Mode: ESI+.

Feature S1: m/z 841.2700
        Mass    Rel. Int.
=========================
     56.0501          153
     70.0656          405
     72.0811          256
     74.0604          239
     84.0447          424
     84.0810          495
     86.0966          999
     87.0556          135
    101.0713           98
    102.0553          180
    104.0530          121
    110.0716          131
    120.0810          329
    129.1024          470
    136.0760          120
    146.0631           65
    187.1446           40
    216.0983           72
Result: Fragments with one fitting formula: 136.0760 C8H10NO+, 120.0810 C8H10N+, 110.0716 C5H8N3+, 102.0553 C4H8NO2+, 101.0713 C4H9N2O+, 87.0556 C3H7N2O+, 86.0966 C5H12N+, 84.0810 C5H10N+, 84.0447 C4H6NO+, 74.0604 C3H8NO+, 72.0811 C4H10N+, 70.0656 C4H8N+, 56.0501 C3H6N+. Commonly read as 120.0810 (phenylalanine immonium), 86.0966 (leucine or isoleucine immonium), 84.0810 (lysine or pipecolate immonium), though other structures fit. No confident formula. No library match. Observed at 4.4 min.

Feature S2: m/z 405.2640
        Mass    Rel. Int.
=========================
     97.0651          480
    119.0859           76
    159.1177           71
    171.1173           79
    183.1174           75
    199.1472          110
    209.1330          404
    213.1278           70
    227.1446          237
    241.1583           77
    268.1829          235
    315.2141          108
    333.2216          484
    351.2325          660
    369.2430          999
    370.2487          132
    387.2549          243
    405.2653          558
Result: [M+H]+ of C24H36O5; a weak lead is 7alpha,12alpha-dihydroxy-3-oxochol-4-en-24-oate, CC(CCC(=O)O)C1CCC2C3C(O)CC4=CC(=O)CCC4(C)C3CC(O)C12C or something close to it. Observed at 4.4 min.
Structure candidates for C24H36O5 [M+H]+, most likely first: 7alpha,12alpha-dihydroxy-3-oxochol-4-en-24-oate, CC(CCC(=O)O)C1CCC2C3C(O)CC4=CC(=O)CCC4(C)C3CC(O)C12C 36% | 3alpha,12alpha-Dihydroxy-6-oxo-5beta-chol-7-en-24-oic Acid, CC(CCC(=O)O)C1CCC2C3=CC(=O)C4CC(O)CCC4(C)C3CC(O)C21C 12% | other 52%
Fragment ions: 405.2653 precursor | 387.2549 C24H35O4+ (H2O lost) | 369.2430 C24H33O3+ (2 H2O lost) | 351.2325 C24H31O2+ (3 H2O lost) | 333.2216 C24H29O+ (H8O4 lost) | 268.1829 C19H24O+• | 241.1583 C17H21O+ | 213.1278 C15H17O+ | 209.1330 C16H17+ | 183.1174 C14H15+ | 171.1173 C13H15+ | 159.1177 C12H15+ | 119.0859 C9H11+ | 97.0651 C6H9O+

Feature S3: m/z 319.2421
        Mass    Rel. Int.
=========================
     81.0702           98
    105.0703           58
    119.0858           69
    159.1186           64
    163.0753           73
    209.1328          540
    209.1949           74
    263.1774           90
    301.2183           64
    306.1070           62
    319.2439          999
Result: Composition C24H31+; not identified further. This scan alone may not settle the call. Observed at 4.4 min.
Fragment ions: 319.2439 precursor | 209.1328 C16H17+ | 119.0858 C9H11+ | 105.0703 C8H9+ | 81.0702 C6H9+

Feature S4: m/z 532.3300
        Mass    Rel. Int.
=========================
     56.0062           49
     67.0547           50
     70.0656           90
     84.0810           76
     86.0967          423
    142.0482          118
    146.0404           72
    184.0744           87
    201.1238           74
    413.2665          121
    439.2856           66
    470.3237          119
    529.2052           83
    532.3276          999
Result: Fragments with one fitting formula: 86.0967 C5H12N+, 84.0810 C5H10N+, 70.0656 C4H8N+, 67.0547 C5H7+. Commonly read as 84.0810 (lysine or pipecolate immonium), 70.0656 (proline immonium), though other structures fit. No confident formula. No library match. Observed at 4.4 min.

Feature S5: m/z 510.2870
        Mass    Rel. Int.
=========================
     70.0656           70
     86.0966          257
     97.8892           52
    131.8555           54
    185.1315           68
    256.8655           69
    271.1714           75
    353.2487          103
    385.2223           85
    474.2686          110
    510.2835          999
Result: Fragments with one fitting formula: 86.0966 C5H12N+, 70.0656 C4H8N+. Commonly read as 86.0966 (leucine or isoleucine immonium), 70.0656 (proline immonium), though other structures fit. No confident formula. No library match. Observed at 4.4 min.

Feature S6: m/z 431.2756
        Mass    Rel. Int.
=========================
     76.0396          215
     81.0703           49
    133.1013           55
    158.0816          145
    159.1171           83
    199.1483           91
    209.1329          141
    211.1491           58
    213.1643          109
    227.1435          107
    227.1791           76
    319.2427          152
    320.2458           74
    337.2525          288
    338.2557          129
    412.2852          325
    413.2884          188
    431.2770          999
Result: Ion formula probably C24H40NaO5+. Observed at 4.5 min.
Fragment ions: 431.2770 precursor | 337.2525 C24H33O+ (H7NaO4 lost) | 227.1791 C17H23+ | 227.1435 C16H19O+ | 213.1643 C16H21+ | 211.1491 C16H19+ | 209.1329 C16H17+ | 199.1483 C15H19+ | 159.1171 C12H15+ | 133.1013 C10H13+ | 81.0703 C6H9+

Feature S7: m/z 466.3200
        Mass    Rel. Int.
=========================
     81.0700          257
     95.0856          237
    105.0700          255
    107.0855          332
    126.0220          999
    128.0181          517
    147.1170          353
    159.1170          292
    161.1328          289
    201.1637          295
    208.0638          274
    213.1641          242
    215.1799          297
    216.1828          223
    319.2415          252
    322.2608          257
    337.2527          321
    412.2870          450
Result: Fragments with one fitting formula: 161.1328 C12H17+, 159.1170 C12H15+, 147.1170 C11H15+, 107.0855 C8H11+, 105.0700 C8H9+, 95.0856 C7H11+, 81.0700 C6H9+. No confident formula. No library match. Observed at 4.5 min.

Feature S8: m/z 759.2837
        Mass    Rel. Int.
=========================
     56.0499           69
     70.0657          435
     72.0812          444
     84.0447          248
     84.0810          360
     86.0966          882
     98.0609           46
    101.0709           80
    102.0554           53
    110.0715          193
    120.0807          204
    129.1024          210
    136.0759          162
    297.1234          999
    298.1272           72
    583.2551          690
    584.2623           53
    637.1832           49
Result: Ion formula probably C39H43N4O12+. Observed at 4.5 min.
Fragment ions: 584.2623 C30H38N3O9+ | 297.1234 C17H17N2O3+ | 136.0759 C8H10NO+ | 120.0807 C8H10N+ | 110.0715 C5H8N3+ | 102.0554 C4H8NO2+ | 101.0709 C4H9N2O+ | 98.0609 C5H8NO+ | 86.0966 C5H12N+ | 84.0810 C5H10N+ | 84.0447 C4H6NO+ | 72.0812 C4H10N+ | 70.0657 C4H8N+ | 56.0499 C3H6N+

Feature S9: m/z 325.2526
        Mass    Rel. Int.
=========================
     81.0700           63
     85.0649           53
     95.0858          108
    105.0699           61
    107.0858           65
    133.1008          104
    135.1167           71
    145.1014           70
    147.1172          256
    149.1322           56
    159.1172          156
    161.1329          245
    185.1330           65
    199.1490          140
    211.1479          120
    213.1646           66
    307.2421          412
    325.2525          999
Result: Precursor loses H2O to 307.2421. Fragments with one fitting formula: 161.1329 C12H17+, 159.1172 C12H15+, 149.1322 C11H17+, 147.1172 C11H15+, 145.1014 C11H13+, 135.1167 C10H15+, 133.1008 C10H13+, 107.0858 C8H11+, 105.0699 C8H9+, 95.0858 C7H11+, 85.0649 C5H9O+, 81.0700 C6H9+. No confident formula. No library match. Observed at 4.5 min.

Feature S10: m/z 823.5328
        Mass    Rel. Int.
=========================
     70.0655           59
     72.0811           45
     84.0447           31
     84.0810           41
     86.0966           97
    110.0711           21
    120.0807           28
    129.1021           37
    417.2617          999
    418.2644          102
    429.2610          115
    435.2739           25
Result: Fragments with one fitting formula: 86.0966 C5H12N+, 70.0655 C4H8N+. No confident formula. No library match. Observed at 4.5 min.

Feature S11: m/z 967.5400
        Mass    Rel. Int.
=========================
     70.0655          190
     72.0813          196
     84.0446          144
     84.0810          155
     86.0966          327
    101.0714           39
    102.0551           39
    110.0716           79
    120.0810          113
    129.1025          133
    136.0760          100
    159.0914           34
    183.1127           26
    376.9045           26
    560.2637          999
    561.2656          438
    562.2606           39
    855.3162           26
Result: Fragments with one fitting formula: 136.0760 C8H10NO+, 120.0810 C8H10N+, 110.0716 C5H8N3+, 86.0966 C5H12N+, 84.0810 C5H10N+, 84.0446 C4H6NO+, 72.0813 C4H10N+, 70.0655 C4H8N+. Commonly read as 86.0966 (leucine or isoleucine immonium), 84.0810 (lysine or pipecolate immonium), 70.0655 (proline immonium), though other structures fit. No confident formula. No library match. Observed at 4.5 min.

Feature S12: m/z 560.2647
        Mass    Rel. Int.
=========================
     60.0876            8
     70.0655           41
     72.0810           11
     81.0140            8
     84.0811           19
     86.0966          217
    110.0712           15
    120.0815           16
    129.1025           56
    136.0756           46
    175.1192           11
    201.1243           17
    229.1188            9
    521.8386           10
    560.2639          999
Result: Fragments with one fitting formula: 120.0815 C8H10N+, 110.0712 C5H8N3+, 86.0966 C5H12N+, 84.0811 C5H10N+, 70.0655 C4H8N+. Commonly read as 86.0966 (leucine or isoleucine immonium), 70.0655 (proline immonium), though other structures fit. No confident formula. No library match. Observed at 4.5 min.

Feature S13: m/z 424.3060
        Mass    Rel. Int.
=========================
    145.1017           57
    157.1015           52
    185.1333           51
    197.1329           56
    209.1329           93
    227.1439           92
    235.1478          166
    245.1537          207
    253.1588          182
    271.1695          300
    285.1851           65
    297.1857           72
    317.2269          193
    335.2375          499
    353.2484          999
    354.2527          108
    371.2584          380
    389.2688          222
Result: Tentatively 7-Ketodeoxycholic acid, CC(CCC(=O)O)C1CCC2C3C(=O)CC4CC(O)CCC4(C)C3CC(O)C12C (C24H38O5, [M+NH4]+). Likely class: Steroids and steroid derivatives. Observed at 4.6 min.
Structure candidates for C24H38O5 [M+NH4]+, most likely first: 7-Ketodeoxycholic acid, CC(CCC(=O)O)C1CCC2C3C(=O)CC4CC(O)CCC4(C)C3CC(O)C12C 67% | other 33%
Fragment ions: 389.2688 C24H37O4+ (H2O + NH3 lost) | 371.2584 C24H35O3+ (2 H2O + NH3 lost) | 353.2484 C24H33O2+ (H9NO3 lost) | 335.2375 C24H31O+ (H11NO4 lost) | 227.1439 C16H19O+ | 209.1329 C16H17+ | 197.1329 C15H17+ | 185.1333 C14H17+ | 157.1015 C12H13+ | 145.1017 C11H13+

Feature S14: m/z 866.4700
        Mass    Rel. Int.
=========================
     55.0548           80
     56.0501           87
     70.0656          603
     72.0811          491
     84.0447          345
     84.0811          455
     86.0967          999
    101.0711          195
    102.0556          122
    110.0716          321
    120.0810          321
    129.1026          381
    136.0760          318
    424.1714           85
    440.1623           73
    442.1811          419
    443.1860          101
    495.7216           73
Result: Fragments with one fitting formula: 136.0760 C8H10NO+, 120.0810 C8H10N+, 102.0556 C4H8NO2+, 101.0711 C4H9N2O+, 86.0967 C5H12N+, 84.0811 C5H10N+, 84.0447 C4H6NO+, 72.0811 C4H10N+, 70.0656 C4H8N+, 56.0501 C3H6N+, 55.0548 C4H7+. Commonly read as 136.0760 (tyrosine immonium), 120.0810 (phenylalanine immonium), 86.0967 (leucine or isoleucine immonium), though other structures fit. No confident formula. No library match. Observed at 4.6 min.

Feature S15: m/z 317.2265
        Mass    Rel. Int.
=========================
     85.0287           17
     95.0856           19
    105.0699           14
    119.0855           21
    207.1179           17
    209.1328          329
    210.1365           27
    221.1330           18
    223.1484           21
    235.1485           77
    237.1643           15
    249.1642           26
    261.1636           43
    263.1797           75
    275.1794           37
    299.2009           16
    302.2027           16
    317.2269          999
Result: Ion formula probably C24H29+. Observed at 4.6 min.
Fragment ions: 317.2269 precursor | 275.1794 C21H23+ (C3H6 lost) | 263.1797 C20H23+ (C4H6 lost) | 261.1636 C20H21+ (C4H8 lost) | 249.1642 C19H21+ (C5H8 lost) | 237.1643 C18H21+ (C6H8 lost) | 235.1485 C18H19+ (C6H10 lost) | 223.1484 C17H19+ (C7H10 lost) | 221.1330 C17H17+ (C7H12 lost) | 209.1328 C16H17+ | 207.1179 C16H15+ | 119.0855 C9H11+ | 105.0699 C8H9+ | 95.0856 C7H11+

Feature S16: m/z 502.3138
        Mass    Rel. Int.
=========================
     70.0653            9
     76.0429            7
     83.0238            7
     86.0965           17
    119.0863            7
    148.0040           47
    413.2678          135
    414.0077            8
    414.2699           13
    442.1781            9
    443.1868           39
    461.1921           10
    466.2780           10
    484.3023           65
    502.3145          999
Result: Composition C27H45NNaO6+; not identified further. This scan alone may not settle the call. Observed at 4.6 min.
Structure candidates for C27H45NO6 [M+Na]+, most likely first: CCNC(=O)OC1CCC2(C)C(C1)CC(O)C1C2CC(O)C2(C)C(C(C)CCC(=O)O)CCC12 6% | Ala-CA, CC(NC(=O)CCC(C)C1CCC2C3C(O)CC4CC(O)CCC4(C)C3CC(O)C12C)C(=O)O 5% | CNCC(=O)OC1CCC2(C)C(C1)CC(O)C1C2CC(O)C2(C)C(C(C)CCC(=O)O)CCC12 5% | CC(CCC(=O)NCCC(=O)O)C1CCC2C3C(O)CC4CC(O)CCC4(C)C3CC(O)C12C 4% | other 80%
Fragment ions: 502.3145 precursor | 484.3023 C27H43NNaO5+ (H2O lost) | 119.0863 C9H11+ | 86.0965 C5H12N+ | 70.0653 C4H8N+

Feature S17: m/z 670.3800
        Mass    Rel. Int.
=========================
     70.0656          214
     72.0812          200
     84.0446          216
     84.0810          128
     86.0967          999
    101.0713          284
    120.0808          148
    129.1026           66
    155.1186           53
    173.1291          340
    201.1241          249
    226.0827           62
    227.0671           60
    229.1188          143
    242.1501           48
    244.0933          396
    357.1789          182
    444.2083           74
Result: Ion C34H56NO12+, likely [M+H]+ of C34H55NO12; structure open. This scan alone may not settle the call. Observed at 4.6 min.
Structure candidates for C34H55NO12 [M+H]+, most likely first: C[N+](C)(C)CC(CC(=O)[O-])OC(=O)CCCCCCCCCCCCCCc1cc(O)cc(OC2OC(C(=O)O)C(O)C(O)C2O)c1 (in silico) 18% | other 82%
Fragment ions: 444.2083 C17H34NO12+ | 357.1789 C17H27NO7+• | 120.0808 C8H10N+ | 86.0967 C5H12N+ | 84.0810 C5H10N+ | 84.0446 C4H6NO+ | 72.0812 C4H10N+ | 70.0656 C4H8N+

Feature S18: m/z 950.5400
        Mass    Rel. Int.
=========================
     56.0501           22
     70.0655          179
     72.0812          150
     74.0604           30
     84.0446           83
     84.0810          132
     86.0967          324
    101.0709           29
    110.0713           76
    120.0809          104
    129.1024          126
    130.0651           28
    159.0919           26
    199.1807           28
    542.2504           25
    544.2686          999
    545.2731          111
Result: Fragments with one fitting formula: 120.0809 C8H10N+, 110.0713 C5H8N3+, 86.0967 C5H12N+, 84.0810 C5H10N+, 84.0446 C4H6NO+, 72.0812 C4H10N+, 70.0655 C4H8N+. Commonly read as 86.0967 (leucine or isoleucine immonium), 70.0655 (proline immonium), though other structures fit. No confident formula. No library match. Observed at 4.6 min.

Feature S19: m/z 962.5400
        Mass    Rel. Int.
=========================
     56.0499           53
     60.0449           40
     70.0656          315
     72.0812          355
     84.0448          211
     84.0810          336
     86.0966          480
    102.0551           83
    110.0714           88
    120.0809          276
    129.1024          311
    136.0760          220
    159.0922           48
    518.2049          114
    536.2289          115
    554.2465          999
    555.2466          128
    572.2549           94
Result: Fragments with one fitting formula: 136.0760 C8H10NO+, 120.0809 C8H10N+, 110.0714 C5H8N3+, 102.0551 C4H8NO2+, 86.0966 C5H12N+, 84.0810 C5H10N+, 84.0448 C4H6NO+, 72.0812 C4H10N+, 70.0656 C4H8N+, 56.0499 C3H6N+. Commonly read as 136.0760 (tyrosine immonium), 120.0809 (phenylalanine immonium), 86.0966 (leucine or isoleucine immonium), though other structures fit. No confident formula. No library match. Observed at 4.6 min.

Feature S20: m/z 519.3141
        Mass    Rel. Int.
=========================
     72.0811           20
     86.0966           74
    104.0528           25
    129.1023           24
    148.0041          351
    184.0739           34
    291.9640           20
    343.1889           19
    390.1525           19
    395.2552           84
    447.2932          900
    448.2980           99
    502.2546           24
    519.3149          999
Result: Ion C24H48NaO10+, likely [M+Na]+ of C24H48O10; structure open. This scan alone may not settle the call. Observed at 4.6 min.
Structure candidates for C24H48O10 [M+Na]+, most likely first: CC(O)COC(C)COC(C)COC(C)COC(C)COC(C)COC(C)COCCC(=O)O 16% | CC(O)COC(C)COC(C)COC(C)COC(C)COC(C)COC(C)COC(C)C(=O)O (in silico) 3% | other 81%
Fragment ions: 519.3149 precursor | 447.2932 C21H44NaO8+ (C3H4O2 lost)

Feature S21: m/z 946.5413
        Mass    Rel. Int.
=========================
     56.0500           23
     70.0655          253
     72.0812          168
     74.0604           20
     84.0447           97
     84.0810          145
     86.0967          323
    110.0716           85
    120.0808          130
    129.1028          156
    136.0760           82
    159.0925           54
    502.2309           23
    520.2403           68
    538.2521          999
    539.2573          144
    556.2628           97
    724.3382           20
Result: Fragments with one fitting formula: 159.0925 C10H11N2+, 136.0760 C8H10NO+, 120.0808 C8H10N+, 86.0967 C5H12N+, 84.0810 C5H10N+, 84.0447 C4H6NO+, 72.0812 C4H10N+, 70.0655 C4H8N+. Commonly read as 86.0967 (leucine or isoleucine immonium), 70.0655 (proline immonium), though other structures fit. No confident formula. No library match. Observed at 4.7 min.

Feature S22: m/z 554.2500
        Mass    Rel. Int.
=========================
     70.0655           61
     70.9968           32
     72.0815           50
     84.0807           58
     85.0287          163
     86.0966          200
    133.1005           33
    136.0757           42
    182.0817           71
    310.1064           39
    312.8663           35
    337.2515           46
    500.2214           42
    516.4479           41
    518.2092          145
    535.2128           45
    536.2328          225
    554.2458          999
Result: Fragments with one fitting formula: 86.0966 C5H12N+, 85.0287 C4H5O2+, 84.0807 C5H10N+, 72.0815 C4H10N+, 70.0655 C4H8N+. Commonly read as 86.0966 (leucine or isoleucine immonium), 84.0807 (lysine or pipecolate immonium), 70.0655 (proline immonium), though other structures fit. No confident formula. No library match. Observed at 4.7 min.

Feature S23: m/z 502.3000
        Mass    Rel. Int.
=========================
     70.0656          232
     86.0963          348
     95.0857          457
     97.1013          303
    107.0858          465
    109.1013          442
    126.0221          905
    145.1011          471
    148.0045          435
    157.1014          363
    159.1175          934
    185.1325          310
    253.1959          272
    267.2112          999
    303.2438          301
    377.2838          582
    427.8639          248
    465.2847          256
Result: Fragments with one fitting formula: 159.1175 C12H15+, 157.1014 C12H13+, 145.1011 C11H13+, 109.1013 C8H13+, 107.0858 C8H11+, 97.1013 C7H13+, 95.0857 C7H11+, 86.0963 C5H12N+, 70.0656 C4H8N+. Commonly read as 86.0963 (leucine or isoleucine immonium), 70.0656 (proline immonium), though other structures fit. No confident formula. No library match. Observed at 4.7 min.

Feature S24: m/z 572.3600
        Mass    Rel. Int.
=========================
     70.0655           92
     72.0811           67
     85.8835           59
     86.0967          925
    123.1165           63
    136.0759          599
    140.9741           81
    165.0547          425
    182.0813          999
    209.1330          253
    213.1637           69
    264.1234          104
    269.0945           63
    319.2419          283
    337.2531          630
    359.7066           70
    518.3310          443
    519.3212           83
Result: Likely Tyr-CA, CC(CCC(=O)NC(Cc1ccc(O)cc1)C(=O)O)C1CCC2C3C(O)CC4CC(O)CCC4(C)C3CC(O)C12C or a close isomer (C33H49NO7, [M+H]+). This scan alone may not settle the call. Observed at 4.7 min.
Structure candidates for C33H49NO7 [M+H]+, most likely first: Tyr-CA, CC(CCC(=O)NC(Cc1ccc(O)cc1)C(=O)O)C1CCC2C3C(O)CC4CC(O)CCC4(C)C3CC(O)C12C 41% | other 59%
Fragment ions: 337.2531 C24H33O+ | 319.2419 C24H31+ | 264.1234 C14H18NO4+ | 213.1637 C16H21+ | 209.1330 C16H17+ | 182.0813 C9H12NO3+ | 165.0547 C9H9O3+ | 136.0759 C8H10NO+ | 123.1165 C9H15+ | 86.0967 C5H12N+ | 72.0811 C4H10N+ | 70.0655 C4H8N+

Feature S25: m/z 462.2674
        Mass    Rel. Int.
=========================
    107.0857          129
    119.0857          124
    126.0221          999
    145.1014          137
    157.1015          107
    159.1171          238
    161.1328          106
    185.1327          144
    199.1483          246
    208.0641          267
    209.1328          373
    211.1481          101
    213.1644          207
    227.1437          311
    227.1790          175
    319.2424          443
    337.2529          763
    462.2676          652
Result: Ion formula probably C26H40NO4S+. Observed at 4.8 min.
Fragment ions: 462.2676 precursor | 337.2529 C24H33O+ | 319.2424 C24H31+ | 227.1790 C17H23+ | 227.1437 C16H19O+ | 213.1644 C16H21+ | 211.1481 C16H19+ | 209.1328 C16H17+ | 208.0641 C7H14NO4S+ | 199.1483 C15H19+ | 185.1327 C14H17+ | 161.1328 C12H17+ | 159.1171 C12H15+ | 157.1015 C12H13+ | 145.1014 C11H13+ | 126.0221 C2H8NO3S+ | 119.0857 C9H11+ | 107.0857 C8H11+

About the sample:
Sample origin: Mus musculus
Mass spectrometer: Q Exactive
Sample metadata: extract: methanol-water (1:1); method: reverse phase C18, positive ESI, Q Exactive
Project: ABX 3D Mouse Plates 1-16
